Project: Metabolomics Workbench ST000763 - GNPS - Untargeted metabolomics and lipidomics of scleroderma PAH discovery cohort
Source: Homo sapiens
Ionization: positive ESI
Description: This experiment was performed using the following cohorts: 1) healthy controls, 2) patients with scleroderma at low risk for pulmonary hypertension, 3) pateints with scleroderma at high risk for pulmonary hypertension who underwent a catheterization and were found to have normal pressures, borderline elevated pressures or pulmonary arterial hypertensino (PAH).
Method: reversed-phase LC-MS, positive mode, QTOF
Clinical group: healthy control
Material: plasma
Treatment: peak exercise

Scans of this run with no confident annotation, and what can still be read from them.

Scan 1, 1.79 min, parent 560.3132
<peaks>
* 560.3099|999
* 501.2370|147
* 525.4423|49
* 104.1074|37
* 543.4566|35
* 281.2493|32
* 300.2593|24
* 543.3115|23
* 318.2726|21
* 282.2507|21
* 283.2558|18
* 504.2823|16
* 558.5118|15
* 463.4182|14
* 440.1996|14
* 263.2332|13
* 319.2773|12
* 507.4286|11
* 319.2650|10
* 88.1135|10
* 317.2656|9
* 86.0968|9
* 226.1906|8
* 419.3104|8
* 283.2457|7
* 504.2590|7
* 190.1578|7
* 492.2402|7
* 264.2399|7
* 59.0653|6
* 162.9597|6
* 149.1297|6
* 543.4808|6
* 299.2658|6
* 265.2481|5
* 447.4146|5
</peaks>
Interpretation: Tentatively the lipid LPC 18:1 (C26H52NO7P, [M+K]+). This scan alone may not settle the call. (p = 0.68).
Peak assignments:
  560.3099 = precursor
  504.2823 = C23H48KNO6P+ (C3H4O lost)
  501.2370 = C23H43KO7P+ (C3H9N lost)
  319.2650 = C21H35O2+
  281.2493 = C18H33O2+
  190.1578 = C13H20N+
  104.1074 = C5H14NO+
  88.1135 = C5H14N+
  86.0968 = C5H12N+

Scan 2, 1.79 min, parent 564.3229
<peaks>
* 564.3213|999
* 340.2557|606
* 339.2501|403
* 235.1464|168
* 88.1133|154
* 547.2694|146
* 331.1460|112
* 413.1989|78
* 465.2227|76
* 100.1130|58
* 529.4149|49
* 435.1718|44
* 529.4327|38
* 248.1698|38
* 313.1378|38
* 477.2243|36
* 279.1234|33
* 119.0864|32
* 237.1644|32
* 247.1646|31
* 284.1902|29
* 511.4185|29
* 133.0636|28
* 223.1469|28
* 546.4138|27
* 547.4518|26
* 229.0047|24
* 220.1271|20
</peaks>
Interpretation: Low-mass fragments fit 119.0864 C9H11+, 100.1130 C6H14N+, 88.1133 C5H14N+.

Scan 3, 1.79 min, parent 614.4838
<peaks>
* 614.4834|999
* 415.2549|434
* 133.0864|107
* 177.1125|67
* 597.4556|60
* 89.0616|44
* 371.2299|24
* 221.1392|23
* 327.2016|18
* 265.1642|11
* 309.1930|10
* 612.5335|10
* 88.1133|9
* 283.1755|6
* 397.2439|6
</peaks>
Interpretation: C31H68NO10+; most likely C31H64O10 as [M+NH4]+. No structure assigned. (p = 0.85).
Possible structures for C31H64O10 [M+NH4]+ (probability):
  CCCCCCCCCCCCCOCCOCCOCCOCCOCCOCCOCCOCCOCCO 5%
  CCCCCCCC(CCCCC)OCCOCCOCCOCCOCCOCCOCCOCCOCCO 5%
  CCCCCCCCCCCC(C)OCCOCCOCCOCCOCCOCCOCCOCCOCCO (in silico) 3%
  not listed 87%
Peak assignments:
  614.4834 = precursor
  597.4556 = C31H65O10+ (NH3 lost)
  415.2549 = C18H39O10+
  371.2299 = C16H35O9+
  327.2016 = C14H31O8+
  221.1392 = C10H21O5+
  177.1125 = C8H17O4+
  133.0864 = C6H13O3+

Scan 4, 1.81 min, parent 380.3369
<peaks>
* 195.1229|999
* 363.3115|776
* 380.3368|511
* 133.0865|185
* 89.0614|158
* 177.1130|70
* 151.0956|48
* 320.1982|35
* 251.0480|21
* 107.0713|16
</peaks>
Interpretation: [M+NH4]+ of C20H42O5; probably 3,6,9,12-Tetraoxatetracosan-1-ol, CCCCCCCCCCCCOCCOCCOCCOCCO or a near isomer. Class: Organooxygen compounds. (p = 0.79).
Possible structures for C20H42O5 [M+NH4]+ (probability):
  3,6,9,12-Tetraoxatetracosan-1-ol, CCCCCCCCCCCCOCCOCCOCCOCCO 79%
  2-[2-[2-[2-(3-methylundecoxy)ethoxy]ethoxy]ethoxy]ethanol, CCCCCCCCC(C)CCOCCOCCOCCOCCO 4%
  not listed 17%
Peak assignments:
  380.3368 = precursor
  363.3115 = C20H43O5+ (NH3 lost)
  195.1229 = C8H19O5+
  151.0956 = C6H15O4+

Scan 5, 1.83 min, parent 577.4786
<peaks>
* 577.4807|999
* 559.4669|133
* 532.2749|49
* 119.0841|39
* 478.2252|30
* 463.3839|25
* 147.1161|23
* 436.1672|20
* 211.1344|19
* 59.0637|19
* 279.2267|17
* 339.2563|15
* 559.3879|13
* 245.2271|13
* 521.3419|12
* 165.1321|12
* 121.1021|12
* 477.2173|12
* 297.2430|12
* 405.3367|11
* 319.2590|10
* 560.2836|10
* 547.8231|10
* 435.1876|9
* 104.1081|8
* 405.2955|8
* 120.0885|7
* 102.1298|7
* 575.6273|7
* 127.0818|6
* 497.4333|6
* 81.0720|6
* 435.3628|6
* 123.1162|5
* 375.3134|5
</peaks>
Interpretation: Ion formula probably C36H65O5+. This scan alone may not settle the call.

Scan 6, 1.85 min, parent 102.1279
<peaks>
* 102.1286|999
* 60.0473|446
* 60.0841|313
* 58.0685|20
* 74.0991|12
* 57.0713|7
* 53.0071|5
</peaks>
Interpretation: Ion formula probably C6H16N+. Possibly formed in the source.

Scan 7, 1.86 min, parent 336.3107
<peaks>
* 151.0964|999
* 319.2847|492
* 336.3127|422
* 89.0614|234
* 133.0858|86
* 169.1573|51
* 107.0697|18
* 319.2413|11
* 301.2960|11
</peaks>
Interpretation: [M+NH4]+ of C18H38O4; probably Triethylene Glycol Monododecyl Ether, CCCCCCCCCCCCOCCOCCOCCO or a near isomer. Class: Organooxygen compounds. (p = 0.80).
Possible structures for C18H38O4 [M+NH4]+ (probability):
  Triethylene Glycol Monododecyl Ether, CCCCCCCCCCCCOCCOCCOCCO 80%
  2-[2-[2-(10-methylundecoxy)ethoxy]ethoxy]ethanol, CC(C)CCCCCCCCCOCCOCCOCCO 3%
  not listed 17%
Peak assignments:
  336.3127 = precursor
  319.2847 = C18H39O4+ (NH3 lost)
  151.0964 = C6H15O4+

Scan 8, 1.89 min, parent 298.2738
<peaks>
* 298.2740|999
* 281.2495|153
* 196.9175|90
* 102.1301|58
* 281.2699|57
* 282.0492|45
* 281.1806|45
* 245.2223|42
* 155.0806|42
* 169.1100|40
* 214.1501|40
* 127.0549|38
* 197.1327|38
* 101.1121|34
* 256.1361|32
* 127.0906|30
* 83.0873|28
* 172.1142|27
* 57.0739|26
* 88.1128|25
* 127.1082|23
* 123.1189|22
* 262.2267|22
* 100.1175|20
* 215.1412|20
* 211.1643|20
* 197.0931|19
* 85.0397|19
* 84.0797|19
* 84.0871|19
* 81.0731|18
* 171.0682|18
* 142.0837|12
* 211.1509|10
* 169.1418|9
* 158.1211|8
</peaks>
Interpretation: Composition C18H36NO2+; not identified further.

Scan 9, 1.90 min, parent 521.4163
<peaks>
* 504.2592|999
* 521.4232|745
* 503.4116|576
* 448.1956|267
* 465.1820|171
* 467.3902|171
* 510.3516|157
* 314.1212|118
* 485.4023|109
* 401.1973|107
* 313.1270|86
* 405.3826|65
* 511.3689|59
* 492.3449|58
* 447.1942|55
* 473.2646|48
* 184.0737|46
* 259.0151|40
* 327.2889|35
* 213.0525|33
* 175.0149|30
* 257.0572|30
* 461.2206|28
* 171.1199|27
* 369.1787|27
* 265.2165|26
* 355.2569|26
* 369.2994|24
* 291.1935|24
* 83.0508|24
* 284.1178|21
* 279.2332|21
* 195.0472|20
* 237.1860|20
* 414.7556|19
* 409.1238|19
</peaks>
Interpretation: Ion formula probably C32H57O5+.

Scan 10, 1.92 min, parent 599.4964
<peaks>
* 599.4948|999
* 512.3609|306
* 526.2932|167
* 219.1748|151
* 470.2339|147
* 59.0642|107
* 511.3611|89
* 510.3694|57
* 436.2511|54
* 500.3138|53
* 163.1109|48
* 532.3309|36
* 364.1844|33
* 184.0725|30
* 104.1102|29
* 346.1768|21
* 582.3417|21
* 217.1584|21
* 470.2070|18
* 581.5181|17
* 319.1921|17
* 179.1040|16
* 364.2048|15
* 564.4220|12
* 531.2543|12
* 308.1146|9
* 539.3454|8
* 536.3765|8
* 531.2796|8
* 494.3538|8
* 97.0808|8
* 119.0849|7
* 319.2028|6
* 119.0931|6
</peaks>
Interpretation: Ion formula probably C34H67N2O6+. Another ion of the same compound would help confirm this.

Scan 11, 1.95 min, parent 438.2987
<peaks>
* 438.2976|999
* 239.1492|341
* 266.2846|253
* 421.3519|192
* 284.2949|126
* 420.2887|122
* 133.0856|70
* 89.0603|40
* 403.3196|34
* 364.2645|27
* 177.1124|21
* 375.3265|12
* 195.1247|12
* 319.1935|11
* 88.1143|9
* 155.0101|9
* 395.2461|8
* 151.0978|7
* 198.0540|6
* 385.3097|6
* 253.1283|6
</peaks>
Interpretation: Ion formula probably C21H45NO6P+. (p = 0.53).
Peak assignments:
  438.2976 = precursor
  420.2887 = C21H43NO5P+ (H2O lost)
  364.2645 = C18H39NO4P+ (C3H6O2 lost)
  284.2949 = C18H38NO+
  266.2846 = C18H36N+

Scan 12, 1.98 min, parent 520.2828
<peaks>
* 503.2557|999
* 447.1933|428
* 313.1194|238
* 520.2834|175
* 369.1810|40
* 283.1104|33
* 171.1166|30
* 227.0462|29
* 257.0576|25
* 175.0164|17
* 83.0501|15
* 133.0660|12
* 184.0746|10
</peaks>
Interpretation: Candidate ion formulas, none certain: C27H42N3O5S+ (100% of fragment height); C30H38N3O5+ (96% of fragment height); C28H43NO6P+ (100% of fragment height). Mass differences fit NH3 to 503.2557.

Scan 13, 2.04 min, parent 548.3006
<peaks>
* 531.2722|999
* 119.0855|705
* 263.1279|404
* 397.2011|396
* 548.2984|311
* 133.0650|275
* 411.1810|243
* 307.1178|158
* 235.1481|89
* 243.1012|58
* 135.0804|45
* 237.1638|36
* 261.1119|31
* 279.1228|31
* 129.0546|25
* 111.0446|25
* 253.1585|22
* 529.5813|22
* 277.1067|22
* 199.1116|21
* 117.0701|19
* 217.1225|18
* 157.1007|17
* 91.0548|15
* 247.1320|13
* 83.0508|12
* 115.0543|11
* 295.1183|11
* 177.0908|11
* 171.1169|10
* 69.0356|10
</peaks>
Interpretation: C33H42NO6+; most likely C33H38O6 as [M+NH4]+. No structure assigned. (p = 0.89).
Peak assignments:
  548.2984 = precursor
  531.2722 = C33H39O6+ (NH3 lost)
  411.1810 = C24H27O6+
  397.2011 = C24H29O5+
  307.1178 = C16H19O6+
  263.1279 = C15H19O4+
  243.1012 = C15H15O3+
  235.1481 = C18H19+
  135.0804 = C9H11O+
  133.0650 = C9H9O+
  119.0855 = C9H11+

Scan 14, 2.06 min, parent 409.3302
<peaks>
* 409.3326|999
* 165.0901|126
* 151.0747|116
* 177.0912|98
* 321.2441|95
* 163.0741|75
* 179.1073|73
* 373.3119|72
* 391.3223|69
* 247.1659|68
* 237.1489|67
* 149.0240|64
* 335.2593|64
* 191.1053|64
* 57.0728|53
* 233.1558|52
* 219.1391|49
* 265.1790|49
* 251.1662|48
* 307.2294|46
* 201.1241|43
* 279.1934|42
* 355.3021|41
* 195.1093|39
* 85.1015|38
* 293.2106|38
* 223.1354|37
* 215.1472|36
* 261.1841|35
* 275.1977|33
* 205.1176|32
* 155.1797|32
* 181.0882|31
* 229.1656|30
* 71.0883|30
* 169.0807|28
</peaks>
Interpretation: Ion formula probably C25H45O4+. This scan alone may not settle the call. (p = 0.78).
Peak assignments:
  409.3326 = precursor
  391.3223 = C25H43O3+ (H2O lost)
  373.3119 = C25H41O2+ (2 H2O lost)
  355.3021 = C25H39O+ (3 H2O lost)
  335.2593 = C21H35O3+ (C4H10O lost)
  321.2441 = C20H33O3+ (C5H12O lost)
  307.2294 = C19H31O3+
  293.2106 = C18H29O3+
  279.1934 = C17H27O3+
  265.1790 = C16H25O3+
  251.1662 = C15H23O3+
  237.1489 = C14H21O3+
  219.1391 = C14H19O2+
  191.1053 = C12H15O2+
  179.1073 = C11H15O2+
  177.0912 = C11H13O2+
  165.0901 = C10H13O2+
  155.1797 = C11H23+
  151.0747 = C9H11O2+
  85.1015 = C6H13+

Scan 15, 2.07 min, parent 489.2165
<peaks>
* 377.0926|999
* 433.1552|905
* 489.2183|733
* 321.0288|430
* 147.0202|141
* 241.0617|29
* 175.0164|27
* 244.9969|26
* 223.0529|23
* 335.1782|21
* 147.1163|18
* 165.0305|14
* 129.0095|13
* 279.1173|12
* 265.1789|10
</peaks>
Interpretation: Ion formula probably C23H39O7P2+. Another ion of the same compound would help confirm this. (p = 0.73).
Peak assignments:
  489.2183 = precursor
  433.1552 = C19H31O7P2+ (C4H8 lost)
  377.0926 = C15H23O7P2+
  321.0288 = C11H15O7P2+
  147.0202 = C5H8O3P+

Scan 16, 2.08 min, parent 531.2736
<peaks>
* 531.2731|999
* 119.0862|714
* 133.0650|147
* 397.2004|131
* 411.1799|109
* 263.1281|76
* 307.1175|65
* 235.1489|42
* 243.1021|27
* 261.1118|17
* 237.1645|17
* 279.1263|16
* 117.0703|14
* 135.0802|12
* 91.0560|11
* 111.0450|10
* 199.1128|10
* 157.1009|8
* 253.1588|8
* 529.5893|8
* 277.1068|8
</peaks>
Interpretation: Ion formula probably C33H39O6+. Another ion of the same compound would help confirm this. (p = 0.85).
Peak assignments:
  531.2731 = precursor
  411.1799 = C24H27O6+
  397.2004 = C24H29O5+
  307.1175 = C16H19O6+
  263.1281 = C15H19O4+
  235.1489 = C18H19+
  133.0650 = C9H9O+
  119.0862 = C9H11+
